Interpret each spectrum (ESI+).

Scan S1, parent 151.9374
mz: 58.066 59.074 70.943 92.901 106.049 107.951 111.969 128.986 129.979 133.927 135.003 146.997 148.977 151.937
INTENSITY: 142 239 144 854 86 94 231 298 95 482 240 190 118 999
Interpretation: Losses from the precursor: H2O to 133.927. Retention time: 0.3 min.

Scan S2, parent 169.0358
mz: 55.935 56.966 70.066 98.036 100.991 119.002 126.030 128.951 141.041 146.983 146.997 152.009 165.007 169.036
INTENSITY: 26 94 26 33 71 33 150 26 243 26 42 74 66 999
ion: - - - [C3H4N3O+ loss of C2HNO2] - - [C4H4N3O2+ loss of HNCO] - [C4H5N4O2+ loss of CO] - - - - [C5H5N4O3+ precursor]
Interpretation: [M+H]+ of C5H4N4O3; best candidate, uncertain: Uric acid, O=c1[nH]c(=O)c2[nH]c(O)nc2[nH]1. Likely class: Imidazopyrimidines. Confidence 0.64. Retention time: 0.3 min.
Ranked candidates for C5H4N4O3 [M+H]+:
Uric acid, O=c1[nH]c(=O)c2[nH]c(O)nc2[nH]1, p=64%
2,4-dihydro-1H-pyrazolo[4,3-d]pyrimidine-3,5,7-trione, O=c1[nH]c(=O)c2[nH][nH]c(=O)c2[nH]1, p=3%
none of these, p=33%

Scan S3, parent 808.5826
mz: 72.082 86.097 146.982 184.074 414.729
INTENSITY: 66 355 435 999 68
ion: [C4H10N+] [C5H12N+] - [C5H15NO4P+] -
Interpretation: Probably PC 38:5, C46H82NO8P, as [M+H]+. Confidence 0.79. Retention time: 2.1 min.

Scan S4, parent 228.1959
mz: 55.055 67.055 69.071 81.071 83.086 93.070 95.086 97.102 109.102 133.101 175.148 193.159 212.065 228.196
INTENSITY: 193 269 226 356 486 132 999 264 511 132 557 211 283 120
ion: [C4H7+ loss of C9H19NO2] [C5H7+ loss of C8H19NO2] [C5H9+ loss of C8H17NO2] [C6H9+ loss of C7H17NO2] [C6H11+ loss of C7H15NO2] [C7H9+ loss of C6H17NO2] [C7H11+ loss of C6H15NO2] [C7H13+ loss of C6H13NO2] [C8H13+ loss of C5H13NO2] [C10H13+ loss of C3H13NO2] - [C13H21O+ loss of H2O + NH3] - [C13H26NO2+ precursor]
Interpretation: Ion C13H26NO2+, likely [M+H]+ of C13H25NO2; structure open. Confidence 0.85. Retention time: 2.3 min.

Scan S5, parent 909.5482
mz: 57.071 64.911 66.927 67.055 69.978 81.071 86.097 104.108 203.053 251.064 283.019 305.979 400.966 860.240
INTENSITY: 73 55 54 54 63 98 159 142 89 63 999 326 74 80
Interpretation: Fragments with one fitting formula: 104.108 C5H14NO+, 86.097 C5H12N+, 81.071 C6H9+, 67.055 C5H7+. Possible markers: 86.097 (leucine or isoleucine immonium). Retention time: 2.4 min.

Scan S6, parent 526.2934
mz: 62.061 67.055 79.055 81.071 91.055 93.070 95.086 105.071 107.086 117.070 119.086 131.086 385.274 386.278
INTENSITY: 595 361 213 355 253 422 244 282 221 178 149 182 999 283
ion: [C2H8NO+] [C5H7+] [C6H7+] [C6H9+] [C7H7+] [C7H9+] [C7H11+] [C8H9+] [C8H11+] [C9H9+] [C9H11+] [C10H11+] - -
Interpretation: Composition C27H45NO7P+; not identified further. Likely class: Glycerophospholipids. Confidence 1.00. Retention time: 2.4 min.

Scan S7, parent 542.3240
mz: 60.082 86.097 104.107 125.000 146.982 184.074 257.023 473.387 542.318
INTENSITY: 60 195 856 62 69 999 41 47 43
ion: [C3H10N+] [C5H12N+] [C5H14NO+] [C2H6O4P+] - [C5H15NO4P+] [C10H10O6P+] - -
Interpretation: Probably LPC 20:5, C28H48NO7P, as [M+H]+. Confidence 0.81. Retention time: 2.4 min.

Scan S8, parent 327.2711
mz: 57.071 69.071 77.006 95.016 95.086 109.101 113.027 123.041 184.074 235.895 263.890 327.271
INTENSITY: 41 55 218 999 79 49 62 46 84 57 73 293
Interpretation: Fragments with one fitting formula: 95.086 C7H11+, 69.071 C5H9+. Retention time: 2.5 min.

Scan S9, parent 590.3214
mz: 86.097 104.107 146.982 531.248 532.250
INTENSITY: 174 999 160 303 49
ion: [C5H12N+] [C5H14NO+] [C2H5NaO4P+] - -
Interpretation: Tentatively the lipid LPC 22:6 (C30H50NO7P, [M+Na]+). Confidence 0.69. Retention time: 2.5 min.

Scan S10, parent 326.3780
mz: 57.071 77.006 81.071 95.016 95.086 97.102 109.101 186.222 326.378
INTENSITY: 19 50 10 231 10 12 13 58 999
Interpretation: Tentative composition C22H48N+. The call may need more than this one scan. Retention time: 2.6 min.

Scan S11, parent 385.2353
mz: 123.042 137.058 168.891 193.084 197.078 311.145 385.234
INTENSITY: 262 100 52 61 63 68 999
ion: [C5H8NaO2+] [C6H10NaO2+] - [C9H14NaO3+ loss of C13H20O] [C8H14NaO4+ loss of C14H20] - [C22H34NaO4+ precursor]
Interpretation: Ion C22H34NaO4+, likely [M+Na]+ of C22H34O4; structure open. Likely class: Benzene and substituted derivatives. A better scan would help confirm this. Confidence 0.71. Retention time: 2.8 min.
Ranked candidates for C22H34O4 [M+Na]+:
Diheptyl phthalate, CCCCCCCOC(=O)c1ccccc1C(=O)OCCCCCCC, p=28%
Diisoheptyl phthalate, CC(C)CCCCOC(=O)c1ccccc1C(=O)OCCCCC(C)C, p=7%
bis(3-methylhexyl) benzene-1,2-dicarboxylate, CCCC(C)CCOC(=O)c1ccccc1C(=O)OCCC(C)CCC, p=7%
none of these, p=58%

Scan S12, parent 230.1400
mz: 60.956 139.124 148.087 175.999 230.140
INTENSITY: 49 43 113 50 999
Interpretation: Tentative composition C12H16N5+. Another ion of the same compound would help confirm this. Retention time: 2.9 min.

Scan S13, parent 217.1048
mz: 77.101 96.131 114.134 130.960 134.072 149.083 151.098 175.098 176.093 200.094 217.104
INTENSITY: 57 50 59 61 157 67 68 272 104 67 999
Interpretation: Fragments with one fitting formula: 151.098 C7H11N4+, 149.083 C7H9N4+, 134.072 C7H8N3+. Retention time: 2.9 min.

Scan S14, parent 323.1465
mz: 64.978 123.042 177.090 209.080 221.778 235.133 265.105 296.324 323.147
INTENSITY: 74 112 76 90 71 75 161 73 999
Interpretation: Ion C15H24NaO6+, likely [M+Na]+ of C15H24O6; structure open. Retention time: 5.7 min.

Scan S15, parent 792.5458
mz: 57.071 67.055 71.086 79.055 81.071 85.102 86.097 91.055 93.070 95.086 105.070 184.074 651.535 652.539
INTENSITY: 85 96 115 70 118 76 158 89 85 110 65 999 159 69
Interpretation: Fragments with one fitting formula: 105.070 C8H9+, 95.086 C7H11+, 93.070 C7H9+, 91.055 C7H7+, 86.097 C5H12N+, 85.102 C6H13+, 81.071 C6H9+, 79.055 C6H7+, 71.086 C5H11+, 67.055 C5H7+, 57.071 C4H9+. Retention time: 5.8 min.

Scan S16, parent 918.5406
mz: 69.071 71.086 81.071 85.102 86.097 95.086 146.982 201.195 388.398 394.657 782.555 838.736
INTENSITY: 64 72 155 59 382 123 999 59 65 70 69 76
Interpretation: Fragments with one fitting formula: 95.086 C7H11+, 86.097 C5H12N+, 85.102 C6H13+, 81.071 C6H9+, 71.086 C5H11+, 69.071 C5H9+. Possible markers: 86.097 (leucine or isoleucine immonium). Retention time: 5.8 min.

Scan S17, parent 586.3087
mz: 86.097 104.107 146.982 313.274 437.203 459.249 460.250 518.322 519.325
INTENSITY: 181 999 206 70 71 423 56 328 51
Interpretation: Fragments with one fitting formula: 104.107 C5H14NO+, 86.097 C5H12N+. Possible markers: 104.107 (choline), 86.097 (leucine or isoleucine immonium). Retention time: 5.9 min.

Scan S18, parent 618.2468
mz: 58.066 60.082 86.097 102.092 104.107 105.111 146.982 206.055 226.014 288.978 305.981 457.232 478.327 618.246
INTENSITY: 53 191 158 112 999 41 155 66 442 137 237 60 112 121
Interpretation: Fragments with one fitting formula: 104.107 C5H14NO+, 102.092 C5H12NO+, 86.097 C5H12N+, 60.082 C3H10N+, 58.066 C3H8N+. Possible markers: 104.107 (choline). Retention time: 5.9 min.

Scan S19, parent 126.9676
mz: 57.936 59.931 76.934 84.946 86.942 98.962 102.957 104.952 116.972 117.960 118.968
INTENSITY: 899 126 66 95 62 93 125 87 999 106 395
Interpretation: Likely inorganic or metal-containing ion. Confidence 0.80. Retention time: 6.0 min.

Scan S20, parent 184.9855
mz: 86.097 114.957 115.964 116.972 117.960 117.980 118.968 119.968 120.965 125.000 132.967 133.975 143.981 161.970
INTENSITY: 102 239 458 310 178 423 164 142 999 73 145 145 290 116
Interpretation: Likely inorganic or metal-containing ion. Confidence 0.80. Retention time: 6.0 min.

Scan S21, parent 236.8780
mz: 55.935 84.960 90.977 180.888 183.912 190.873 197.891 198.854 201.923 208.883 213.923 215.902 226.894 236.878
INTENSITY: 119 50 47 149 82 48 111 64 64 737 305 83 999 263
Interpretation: Likely inorganic or metal-containing ion. Confidence 0.80. Retention time: 6.6 min.

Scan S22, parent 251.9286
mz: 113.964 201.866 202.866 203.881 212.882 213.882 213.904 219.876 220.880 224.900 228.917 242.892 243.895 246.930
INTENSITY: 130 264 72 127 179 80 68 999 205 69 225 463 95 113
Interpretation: Likely inorganic or metal-containing ion. Confidence 0.80. Retention time: 6.7 min.

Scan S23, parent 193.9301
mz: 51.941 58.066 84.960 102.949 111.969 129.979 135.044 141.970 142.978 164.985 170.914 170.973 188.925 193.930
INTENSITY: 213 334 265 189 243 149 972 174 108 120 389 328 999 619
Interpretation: No confident match or formula. Retention time: 6.7 min.

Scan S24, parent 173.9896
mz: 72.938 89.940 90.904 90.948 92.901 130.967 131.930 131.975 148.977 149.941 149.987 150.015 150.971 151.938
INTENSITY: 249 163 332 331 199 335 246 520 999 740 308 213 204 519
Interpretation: Likely inorganic or metal-containing ion. Confidence 0.80. Retention time: 6.7 min.

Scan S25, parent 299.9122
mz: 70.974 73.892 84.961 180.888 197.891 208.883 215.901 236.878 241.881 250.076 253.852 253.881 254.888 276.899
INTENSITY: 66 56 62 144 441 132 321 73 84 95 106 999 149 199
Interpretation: Likely inorganic or metal-containing ion. Confidence 0.80. Retention time: 6.8 min.

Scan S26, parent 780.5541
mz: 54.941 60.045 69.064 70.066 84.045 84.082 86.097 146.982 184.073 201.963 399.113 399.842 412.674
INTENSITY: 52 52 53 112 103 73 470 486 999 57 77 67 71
ion: - [C2H6NO+] - [C4H8N+] [C4H6NO+] [C5H10N+] [C5H12N+] [C2H5NaO4P+] - - - - -
Interpretation: Tentative composition C42H80NNaO8P+. A better scan would help confirm this. Confidence 0.59. Retention time: 10.2 min.

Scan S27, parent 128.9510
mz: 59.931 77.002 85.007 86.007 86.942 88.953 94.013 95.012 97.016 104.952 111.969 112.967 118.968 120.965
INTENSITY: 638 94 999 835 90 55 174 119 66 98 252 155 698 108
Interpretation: Likely inorganic or metal-containing ion. Confidence 0.80. Retention time: 10.4 min.

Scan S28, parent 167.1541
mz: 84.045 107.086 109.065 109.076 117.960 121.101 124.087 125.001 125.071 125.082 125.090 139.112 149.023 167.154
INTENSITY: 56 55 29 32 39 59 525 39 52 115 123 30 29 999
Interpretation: Fragments with one fitting formula: 121.101 C9H13+, 109.076 C6H9N2+, 107.086 C8H11+. Retention time: 10.7 min.

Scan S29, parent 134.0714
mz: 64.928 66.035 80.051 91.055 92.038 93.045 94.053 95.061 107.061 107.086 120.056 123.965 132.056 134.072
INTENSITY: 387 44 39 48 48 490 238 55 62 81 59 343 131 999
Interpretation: Composition C7H8N3+; not identified further. Retention time: 10.8 min.

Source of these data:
Instrument: Q Exactive
Run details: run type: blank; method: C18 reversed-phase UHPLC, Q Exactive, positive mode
Dataset: Lab Serum Samples - No Phree Kit 020520
